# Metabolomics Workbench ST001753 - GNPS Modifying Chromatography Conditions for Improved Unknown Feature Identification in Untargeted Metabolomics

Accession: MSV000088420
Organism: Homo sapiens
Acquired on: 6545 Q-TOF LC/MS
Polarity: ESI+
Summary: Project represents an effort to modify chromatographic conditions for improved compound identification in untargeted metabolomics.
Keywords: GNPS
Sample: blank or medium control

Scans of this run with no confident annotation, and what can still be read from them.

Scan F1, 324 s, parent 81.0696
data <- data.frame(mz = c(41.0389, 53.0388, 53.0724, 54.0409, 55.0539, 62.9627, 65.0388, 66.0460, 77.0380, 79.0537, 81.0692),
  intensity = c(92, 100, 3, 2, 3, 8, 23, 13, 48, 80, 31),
  label = c("C3H5+ (C3H4 lost)", "C4H5+ (C2H4 lost)", NA, NA, NA, NA, "C5H5+ (CH4 lost)", NA, NA, NA, "precursor"))
Which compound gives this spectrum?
Ion formula probably C6H9+.

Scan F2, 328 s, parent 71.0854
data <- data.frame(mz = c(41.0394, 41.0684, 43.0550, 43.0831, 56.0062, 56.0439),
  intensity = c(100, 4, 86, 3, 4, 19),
  label = c("C3H5+ (C2H6 lost)", NA, "C3H7+ (C2H4 lost)", NA, NA, NA))
Best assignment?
The ion is C5H11+.

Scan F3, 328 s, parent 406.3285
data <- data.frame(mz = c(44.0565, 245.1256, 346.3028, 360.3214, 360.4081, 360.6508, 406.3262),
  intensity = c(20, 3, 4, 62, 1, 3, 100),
  label = c(NA, NA, NA, "C22H43NNaO+ (CH2O2 lost)", NA, NA, "precursor"))
Identity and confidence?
C23H45NNaO3+; most likely C23H45NO3 as [M+Na]+. No structure assigned. Another ion of the same compound would help confirm this.

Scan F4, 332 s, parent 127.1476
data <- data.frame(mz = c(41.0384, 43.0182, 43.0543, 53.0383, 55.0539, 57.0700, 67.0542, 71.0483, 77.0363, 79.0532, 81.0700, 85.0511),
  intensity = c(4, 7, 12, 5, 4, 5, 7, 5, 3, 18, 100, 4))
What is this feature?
The ion is C9H19+. Some main peaks are unassigned, so the spectrum may be mixed.

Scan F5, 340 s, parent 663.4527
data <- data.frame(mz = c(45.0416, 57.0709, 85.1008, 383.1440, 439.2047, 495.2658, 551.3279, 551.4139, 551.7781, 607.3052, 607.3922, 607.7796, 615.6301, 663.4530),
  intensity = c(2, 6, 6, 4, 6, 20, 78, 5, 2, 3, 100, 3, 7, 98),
  label = c(NA, "C4H9+ (piece *C(C)(C)C)", "C6H13+", NA, "C26H32O4P+", "C30H40O4P+ (C12H24 lost)", "C34H48O4P+ (C8H16 lost)", NA, NA, NA, "C38H56O4P+ (C4H8 lost)", NA, NA, "precursor"))
Which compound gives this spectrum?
[M+H]+ of C42H63O4P, probably Tris(2,4-di-tert-butylphenyl)phosphate, CC(C)(C)c1ccc(OP(=O)(Oc2ccc(C(C)(C)C)cc2C(C)(C)C)Oc2ccc(C(C)(C)C)cc2C(C)(C)C)c(C(C)(C)C)c1. Likely class: Organic phosphoric acids and derivatives.
Possible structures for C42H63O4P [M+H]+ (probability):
Tris(2,4-di-tert-butylphenyl)phosphate, CC(C)(C)c1ccc(OP(=O)(Oc2ccc(C(C)(C)C)cc2C(C)(C)C)Oc2ccc(C(C)(C)C)cc2C(C)(C)C)c(C(C)(C)C)c1 (0.75)
none of these (0.25)

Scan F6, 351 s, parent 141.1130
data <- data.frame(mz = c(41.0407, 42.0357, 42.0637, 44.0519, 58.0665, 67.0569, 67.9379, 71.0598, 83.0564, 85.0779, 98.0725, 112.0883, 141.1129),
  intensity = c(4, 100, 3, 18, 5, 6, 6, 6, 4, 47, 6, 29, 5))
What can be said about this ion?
Ion formula probably C6H13N4+. Another ion of the same compound would help confirm this. Some main peaks are unassigned, so the spectrum may be mixed.

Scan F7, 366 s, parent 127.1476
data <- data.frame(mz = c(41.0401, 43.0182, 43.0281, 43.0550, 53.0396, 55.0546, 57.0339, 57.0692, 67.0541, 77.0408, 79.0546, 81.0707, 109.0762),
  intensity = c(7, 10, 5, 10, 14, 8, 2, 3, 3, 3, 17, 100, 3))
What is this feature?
The ion is C9H19+. Some main peaks are unassigned, so the spectrum may be mixed.

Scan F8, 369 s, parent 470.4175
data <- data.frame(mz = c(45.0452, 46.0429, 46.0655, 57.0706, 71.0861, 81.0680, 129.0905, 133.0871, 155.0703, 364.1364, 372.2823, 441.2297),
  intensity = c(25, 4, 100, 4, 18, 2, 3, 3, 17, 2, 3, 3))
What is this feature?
Candidate ion formulas, none certain: C28H56NO4+ (score 0.48, explains 58%). Fragments with one fitting formula: 71.0861 C5H11+, 46.0655 C2H8N+.

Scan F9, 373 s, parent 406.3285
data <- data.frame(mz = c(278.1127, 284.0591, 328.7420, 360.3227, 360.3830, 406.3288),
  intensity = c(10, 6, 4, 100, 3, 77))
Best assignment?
Candidate ion formulas, none certain: C20H44N3O5+ (score 0.10, explains 46%). Mass differences fit CH2O2 to 360.3227.

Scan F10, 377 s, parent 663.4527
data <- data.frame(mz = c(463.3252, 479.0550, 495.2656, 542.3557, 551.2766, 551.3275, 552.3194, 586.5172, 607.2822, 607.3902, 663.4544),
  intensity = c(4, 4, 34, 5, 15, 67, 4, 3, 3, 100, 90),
  label = c(NA, NA, "C30H40O4P+ (C12H24 lost)", NA, NA, "C34H48O4P+ (C8H16 lost)", NA, NA, NA, "C38H56O4P+ (C4H8 lost)", "precursor"))
Best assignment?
[M+H]+ of C42H63O4P, probably Tris(2,4-di-tert-butylphenyl)phosphate, CC(C)(C)c1ccc(OP(=O)(Oc2ccc(C(C)(C)C)cc2C(C)(C)C)Oc2ccc(C(C)(C)C)cc2C(C)(C)C)c(C(C)(C)C)c1. Likely class: Organic phosphoric acids and derivatives.
Possible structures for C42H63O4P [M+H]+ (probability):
Tris(2,4-di-tert-butylphenyl)phosphate, CC(C)(C)c1ccc(OP(=O)(Oc2ccc(C(C)(C)C)cc2C(C)(C)C)Oc2ccc(C(C)(C)C)cc2C(C)(C)C)c(C(C)(C)C)c1 (0.76)
none of these (0.24)

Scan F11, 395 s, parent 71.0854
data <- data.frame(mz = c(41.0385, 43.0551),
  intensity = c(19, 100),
  label = c("C3H5+ (C2H6 lost)", "C3H7+ (C2H4 lost)"))
What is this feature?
The ion is C5H11+.

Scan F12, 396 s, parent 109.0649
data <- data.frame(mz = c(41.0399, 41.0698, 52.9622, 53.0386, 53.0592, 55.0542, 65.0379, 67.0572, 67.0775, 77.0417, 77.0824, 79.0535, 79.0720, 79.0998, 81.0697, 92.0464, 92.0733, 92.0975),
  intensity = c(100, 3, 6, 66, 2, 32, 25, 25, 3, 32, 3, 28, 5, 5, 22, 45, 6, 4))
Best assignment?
Ion formula probably C7H9O+. This spectrum alone may not be enough to confirm it.

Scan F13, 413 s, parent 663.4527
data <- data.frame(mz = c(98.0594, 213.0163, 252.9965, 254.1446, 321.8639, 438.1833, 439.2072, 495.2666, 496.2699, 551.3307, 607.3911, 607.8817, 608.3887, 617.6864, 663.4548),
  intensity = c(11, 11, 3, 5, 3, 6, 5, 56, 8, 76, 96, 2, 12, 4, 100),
  label = c(NA, NA, NA, NA, NA, NA, NA, "C30H40O4P+ (C12H24 lost)", NA, "C34H48O4P+ (C8H16 lost)", "C38H56O4P+ (C4H8 lost)", NA, NA, NA, "precursor"))
Best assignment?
[M+H]+ of C42H63O4P, probably Tris(2,4-di-tert-butylphenyl)phosphate, CC(C)(C)c1ccc(OP(=O)(Oc2ccc(C(C)(C)C)cc2C(C)(C)C)Oc2ccc(C(C)(C)C)cc2C(C)(C)C)c(C(C)(C)C)c1. A better scan would help confirm this.
Possible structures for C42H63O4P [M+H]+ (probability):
Tris(2,4-di-tert-butylphenyl)phosphate, CC(C)(C)c1ccc(OP(=O)(Oc2ccc(C(C)(C)C)cc2C(C)(C)C)Oc2ccc(C(C)(C)C)cc2C(C)(C)C)c(C(C)(C)C)c1 (0.73)
none of these (0.27)

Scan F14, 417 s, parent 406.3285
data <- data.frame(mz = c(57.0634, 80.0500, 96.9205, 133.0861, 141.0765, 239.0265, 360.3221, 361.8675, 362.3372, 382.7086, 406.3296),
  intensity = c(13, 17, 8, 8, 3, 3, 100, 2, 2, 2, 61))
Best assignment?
Mass differences fit CH2O2 to 360.3221. Fragments with one fitting formula: 80.0500 C5H6N+.

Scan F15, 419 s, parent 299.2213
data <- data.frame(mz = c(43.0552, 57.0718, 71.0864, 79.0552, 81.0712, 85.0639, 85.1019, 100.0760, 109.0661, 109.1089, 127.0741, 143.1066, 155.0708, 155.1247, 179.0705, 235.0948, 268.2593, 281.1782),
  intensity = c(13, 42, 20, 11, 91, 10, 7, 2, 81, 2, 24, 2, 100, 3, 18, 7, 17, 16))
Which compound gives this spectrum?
Fragments with one fitting formula: 155.0708 C8H11O3+, 85.1019 C6H13+, 79.0552 C6H7+, 71.0864 C5H11+, 43.0552 C3H7+.

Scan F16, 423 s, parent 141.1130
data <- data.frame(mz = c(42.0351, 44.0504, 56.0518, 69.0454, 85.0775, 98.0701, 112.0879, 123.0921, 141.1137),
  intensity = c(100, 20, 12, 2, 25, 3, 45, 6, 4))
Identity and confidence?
Ion formula probably C6H13N4+. Another ion of the same compound would help confirm this.

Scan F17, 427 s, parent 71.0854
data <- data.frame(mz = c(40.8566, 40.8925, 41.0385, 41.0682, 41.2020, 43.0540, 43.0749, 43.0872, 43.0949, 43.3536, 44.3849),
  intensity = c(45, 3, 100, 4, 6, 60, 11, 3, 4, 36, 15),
  label = c(NA, NA, "C3H5+ (C2H6 lost)", NA, NA, "C3H7+ (C2H4 lost)", NA, NA, NA, NA, NA))
Annotation?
The ion is C5H11+.

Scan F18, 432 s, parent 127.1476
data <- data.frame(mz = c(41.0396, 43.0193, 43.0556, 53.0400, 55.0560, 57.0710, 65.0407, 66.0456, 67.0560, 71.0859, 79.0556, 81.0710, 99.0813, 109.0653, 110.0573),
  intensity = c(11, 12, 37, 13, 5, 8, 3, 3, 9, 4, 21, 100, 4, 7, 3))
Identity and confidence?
Ion formula probably C9H19+. This spectrum alone may not be enough to confirm it. Some main peaks are unassigned, so the spectrum may be mixed.

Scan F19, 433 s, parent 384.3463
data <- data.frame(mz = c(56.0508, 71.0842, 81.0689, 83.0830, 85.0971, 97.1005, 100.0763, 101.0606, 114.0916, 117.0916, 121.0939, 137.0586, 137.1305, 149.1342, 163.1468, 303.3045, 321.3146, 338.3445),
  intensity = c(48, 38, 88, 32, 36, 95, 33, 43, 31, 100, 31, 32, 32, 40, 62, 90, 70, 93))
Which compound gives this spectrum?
The ion is C23H46NO3+. A better scan would help confirm this.

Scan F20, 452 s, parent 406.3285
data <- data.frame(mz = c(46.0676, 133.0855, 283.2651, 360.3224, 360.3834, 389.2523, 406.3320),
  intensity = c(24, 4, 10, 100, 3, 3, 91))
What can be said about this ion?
Candidate ion formulas, none certain: C20H44N3O5+ (score 0.20, explains 64%). Mass differences fit CH2O2 to 360.3224.

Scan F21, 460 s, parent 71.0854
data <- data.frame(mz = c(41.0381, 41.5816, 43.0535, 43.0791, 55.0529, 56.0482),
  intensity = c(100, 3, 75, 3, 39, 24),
  label = c("C3H5+ (C2H6 lost)", NA, "C3H7+ (C2H4 lost)", NA, NA, NA))
Best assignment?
The ion is C5H11+. A better scan would help confirm this.

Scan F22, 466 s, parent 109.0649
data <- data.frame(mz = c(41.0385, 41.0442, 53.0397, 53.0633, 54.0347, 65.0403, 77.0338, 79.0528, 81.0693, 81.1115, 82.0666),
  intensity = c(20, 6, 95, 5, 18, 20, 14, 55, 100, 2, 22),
  label = c("C3H5+ (C4H4O lost)", NA, "C4H5+ (C3H4O lost)", NA, NA, NA, NA, NA, "C6H9+ (CO lost)", NA, NA))
What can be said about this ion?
Ion formula probably C7H9O+. Another ion of the same compound would help confirm this.

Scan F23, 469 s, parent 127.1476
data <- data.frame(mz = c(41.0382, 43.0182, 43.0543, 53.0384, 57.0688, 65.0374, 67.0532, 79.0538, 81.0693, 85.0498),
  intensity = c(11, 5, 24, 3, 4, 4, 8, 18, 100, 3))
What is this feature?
The ion is C9H19+. Some main peaks are unassigned, so the spectrum may be mixed.

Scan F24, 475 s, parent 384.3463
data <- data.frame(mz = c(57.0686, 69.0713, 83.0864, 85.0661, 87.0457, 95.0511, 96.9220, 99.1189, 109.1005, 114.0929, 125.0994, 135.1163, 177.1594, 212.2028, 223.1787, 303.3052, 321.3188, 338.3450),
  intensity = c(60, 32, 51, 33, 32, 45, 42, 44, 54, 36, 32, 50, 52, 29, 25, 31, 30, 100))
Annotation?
The ion is C23H46NO3+. A better scan would help confirm this.

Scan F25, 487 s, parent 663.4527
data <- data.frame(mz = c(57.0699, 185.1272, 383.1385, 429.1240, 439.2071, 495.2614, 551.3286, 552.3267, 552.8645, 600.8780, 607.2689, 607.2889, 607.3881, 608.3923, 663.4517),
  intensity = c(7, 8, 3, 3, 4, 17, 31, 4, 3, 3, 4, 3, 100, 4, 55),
  label = c("C4H9+ (piece *C(C)(C)C)", NA, NA, NA, NA, NA, "C34H48O4P+ (C8H16 lost)", NA, NA, NA, NA, NA, "C38H56O4P+ (C4H8 lost)", NA, "precursor"))
Which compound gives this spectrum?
[M+H]+ of C42H63O4P, probably Tris(2,4-di-tert-butylphenyl)phosphate, CC(C)(C)c1ccc(OP(=O)(Oc2ccc(C(C)(C)C)cc2C(C)(C)C)Oc2ccc(C(C)(C)C)cc2C(C)(C)C)c(C(C)(C)C)c1. A better scan would help confirm this.
Possible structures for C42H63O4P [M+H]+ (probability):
Tris(2,4-di-tert-butylphenyl)phosphate, CC(C)(C)c1ccc(OP(=O)(Oc2ccc(C(C)(C)C)cc2C(C)(C)C)Oc2ccc(C(C)(C)C)cc2C(C)(C)C)c(C(C)(C)C)c1 (0.73)
none of these (0.27)
